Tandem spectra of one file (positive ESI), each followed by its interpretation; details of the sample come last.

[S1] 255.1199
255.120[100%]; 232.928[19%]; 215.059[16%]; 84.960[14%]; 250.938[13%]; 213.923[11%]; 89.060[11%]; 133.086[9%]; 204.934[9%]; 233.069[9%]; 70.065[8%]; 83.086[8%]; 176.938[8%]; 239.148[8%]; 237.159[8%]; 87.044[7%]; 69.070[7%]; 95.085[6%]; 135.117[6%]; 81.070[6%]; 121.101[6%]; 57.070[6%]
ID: Small ions: 89.060 C4H9O2+, 83.086 C6H11+, 70.065 C4H8N+. Commonly read as 89.060 (polyethylene glycol unit), 70.065 (proline immonium), though other structures fit. Retention time: 39 s.

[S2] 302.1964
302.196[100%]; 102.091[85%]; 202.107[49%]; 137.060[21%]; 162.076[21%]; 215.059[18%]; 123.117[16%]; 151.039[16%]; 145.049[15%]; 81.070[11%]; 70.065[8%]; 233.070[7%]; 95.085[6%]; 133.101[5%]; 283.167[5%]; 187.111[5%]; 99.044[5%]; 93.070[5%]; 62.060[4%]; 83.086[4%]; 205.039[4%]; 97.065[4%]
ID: Likely formula C15H27NO5 ([M+H]+, ion C15H28NO5+). Estimated probability 0.73. Retention time: 39 s.

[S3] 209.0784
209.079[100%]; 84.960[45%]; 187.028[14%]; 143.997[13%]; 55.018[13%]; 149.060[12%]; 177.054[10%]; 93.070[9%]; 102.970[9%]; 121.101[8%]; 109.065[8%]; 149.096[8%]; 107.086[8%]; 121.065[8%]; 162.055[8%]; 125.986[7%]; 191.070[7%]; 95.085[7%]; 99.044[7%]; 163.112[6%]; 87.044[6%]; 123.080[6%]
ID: Ion formula C9H14NaO4+; adduct and structure open. Another ion of the same compound would help confirm this. Retention time: 40 s.

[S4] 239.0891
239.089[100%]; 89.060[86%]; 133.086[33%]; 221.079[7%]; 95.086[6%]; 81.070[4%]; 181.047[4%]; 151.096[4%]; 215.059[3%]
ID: Likely formula C10H16O5 ([M+Na]+, ion C10H16NaO5+). This scan alone may not settle the call. Estimated probability 0.86. Retention time: 40 s.

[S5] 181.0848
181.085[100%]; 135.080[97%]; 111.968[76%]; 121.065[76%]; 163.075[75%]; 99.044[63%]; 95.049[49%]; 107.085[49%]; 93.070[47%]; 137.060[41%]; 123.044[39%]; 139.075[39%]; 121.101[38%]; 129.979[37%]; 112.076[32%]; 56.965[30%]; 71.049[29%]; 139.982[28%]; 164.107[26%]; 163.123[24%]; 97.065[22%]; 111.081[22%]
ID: Losses from the precursor: H2O to 163.075, CH2O2 to 135.080, C2H4O2 to 121.065, C2H2O3 to 107.085. Small ions: 107.085 C8H11+, 93.070 C7H9+, 71.049 C4H7O+. Retention time: 40 s.

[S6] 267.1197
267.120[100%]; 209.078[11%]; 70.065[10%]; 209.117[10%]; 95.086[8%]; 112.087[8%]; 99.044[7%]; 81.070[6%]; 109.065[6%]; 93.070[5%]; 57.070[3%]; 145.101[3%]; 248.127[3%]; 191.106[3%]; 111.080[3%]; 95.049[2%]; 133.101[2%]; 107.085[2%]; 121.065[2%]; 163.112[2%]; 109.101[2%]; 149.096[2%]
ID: Small ions: 99.044 C5H7O2+, 95.086 C7H11+, 70.065 C4H8N+. Commonly read as 70.065 (proline immonium), though other structures fit. Retention time: 40 s.

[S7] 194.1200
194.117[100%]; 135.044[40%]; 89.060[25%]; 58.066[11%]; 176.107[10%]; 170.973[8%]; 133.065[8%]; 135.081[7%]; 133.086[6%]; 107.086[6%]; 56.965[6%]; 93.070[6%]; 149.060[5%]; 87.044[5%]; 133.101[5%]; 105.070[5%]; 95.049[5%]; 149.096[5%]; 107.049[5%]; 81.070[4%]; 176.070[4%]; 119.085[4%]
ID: Likely formula C11H15NO2 ([M+H]+, ion C11H16NO2+). Estimated probability 0.86. Retention time: 40 s.

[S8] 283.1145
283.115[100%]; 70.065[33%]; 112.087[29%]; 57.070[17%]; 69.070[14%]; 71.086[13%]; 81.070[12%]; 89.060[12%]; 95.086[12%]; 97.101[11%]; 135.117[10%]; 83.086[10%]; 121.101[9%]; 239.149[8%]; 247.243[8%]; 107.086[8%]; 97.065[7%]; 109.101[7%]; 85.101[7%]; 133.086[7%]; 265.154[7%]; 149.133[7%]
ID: Small ions: 70.065 C4H8N+, 69.070 C5H9+, 57.070 C4H9+. Commonly read as 70.065 (proline immonium), though other structures fit. Retention time: 41 s.

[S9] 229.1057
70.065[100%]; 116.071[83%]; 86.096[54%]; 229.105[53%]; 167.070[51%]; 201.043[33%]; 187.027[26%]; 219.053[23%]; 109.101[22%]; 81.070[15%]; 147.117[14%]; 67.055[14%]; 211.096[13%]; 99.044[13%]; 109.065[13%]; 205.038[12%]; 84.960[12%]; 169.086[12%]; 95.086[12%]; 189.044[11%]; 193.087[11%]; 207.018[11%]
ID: Losses from the precursor: H2O to 211.096, C2H4O2 to 169.086. Small ions: 109.101 C8H13+, 86.096 C5H12N+, 70.065 C4H8N+. Commonly read as 86.096 (leucine or isoleucine immonium), 70.065 (proline immonium), though other structures fit. Retention time: 41 s.

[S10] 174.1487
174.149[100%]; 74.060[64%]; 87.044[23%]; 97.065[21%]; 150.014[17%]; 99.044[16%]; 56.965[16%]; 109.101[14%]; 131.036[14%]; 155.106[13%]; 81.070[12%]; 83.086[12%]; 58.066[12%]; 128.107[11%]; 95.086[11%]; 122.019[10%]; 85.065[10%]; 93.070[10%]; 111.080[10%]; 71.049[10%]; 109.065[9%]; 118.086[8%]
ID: [M+H]+ of C9H19NO2; a weak lead is CC1(C)CC(O)CC(C)(C)N1O or something close to it. Estimated probability 0.54. Retention time: 41 s.
Ranked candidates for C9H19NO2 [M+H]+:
- CC1(C)CC(O)CC(C)(C)N1O 0.37
- something else 0.63

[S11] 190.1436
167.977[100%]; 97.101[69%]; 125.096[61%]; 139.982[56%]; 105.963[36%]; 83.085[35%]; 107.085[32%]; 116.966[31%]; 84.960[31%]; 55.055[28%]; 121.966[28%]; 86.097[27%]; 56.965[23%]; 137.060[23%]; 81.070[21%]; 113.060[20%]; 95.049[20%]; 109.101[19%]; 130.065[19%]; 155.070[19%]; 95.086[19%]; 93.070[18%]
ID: Tentative composition C9H20NO3+. Estimated probability 0.77. Retention time: 41 s.

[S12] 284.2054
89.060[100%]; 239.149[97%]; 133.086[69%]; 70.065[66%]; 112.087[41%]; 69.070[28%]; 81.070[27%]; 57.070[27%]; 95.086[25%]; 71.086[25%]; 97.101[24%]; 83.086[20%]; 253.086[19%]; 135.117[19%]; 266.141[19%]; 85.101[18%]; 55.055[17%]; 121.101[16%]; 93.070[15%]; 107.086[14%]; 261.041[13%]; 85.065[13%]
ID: Ion formula C12H30NO6+; adduct and structure open. Likely class: Organooxygen compounds. This scan alone may not settle the call. Estimated probability 0.92. Retention time: 41 s.

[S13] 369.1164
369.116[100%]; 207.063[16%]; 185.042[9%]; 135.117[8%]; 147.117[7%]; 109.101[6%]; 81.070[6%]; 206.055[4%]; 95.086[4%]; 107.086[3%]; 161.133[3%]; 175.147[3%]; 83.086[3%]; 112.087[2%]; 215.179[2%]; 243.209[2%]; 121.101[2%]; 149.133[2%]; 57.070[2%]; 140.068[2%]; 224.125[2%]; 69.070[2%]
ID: Likely formula C15H22O9 ([M+Na]+, ion C15H22NaO9+). Estimated probability 0.78. Retention time: 41 s.

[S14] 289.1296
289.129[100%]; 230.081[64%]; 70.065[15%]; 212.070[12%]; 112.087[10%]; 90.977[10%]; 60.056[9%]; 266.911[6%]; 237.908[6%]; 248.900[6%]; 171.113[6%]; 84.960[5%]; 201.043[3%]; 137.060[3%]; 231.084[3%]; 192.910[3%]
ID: Tentative composition C14H17N4O3+. Estimated probability 0.63. Retention time: 42 s.

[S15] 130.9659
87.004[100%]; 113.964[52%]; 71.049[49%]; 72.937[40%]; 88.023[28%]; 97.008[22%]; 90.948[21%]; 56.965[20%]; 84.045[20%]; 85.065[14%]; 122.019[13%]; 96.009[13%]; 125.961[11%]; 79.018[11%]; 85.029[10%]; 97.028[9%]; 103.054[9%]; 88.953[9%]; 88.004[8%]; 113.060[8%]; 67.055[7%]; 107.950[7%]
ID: Likely iron adduct ion: FeC2H5NO2+. Estimated probability 0.97. Retention time: 42 s.

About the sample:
Species: Homo sapiens
MS platform: Q Exactive
Preparation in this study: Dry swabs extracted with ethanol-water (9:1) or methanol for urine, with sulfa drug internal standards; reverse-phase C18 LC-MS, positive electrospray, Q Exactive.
Sample metadata: material: anal region; method: C18 positive ESI, Q Exactive; clinical group: healthy; extract: ethanol-water (9:1)
Title: Amerindians UrbanizationGradient
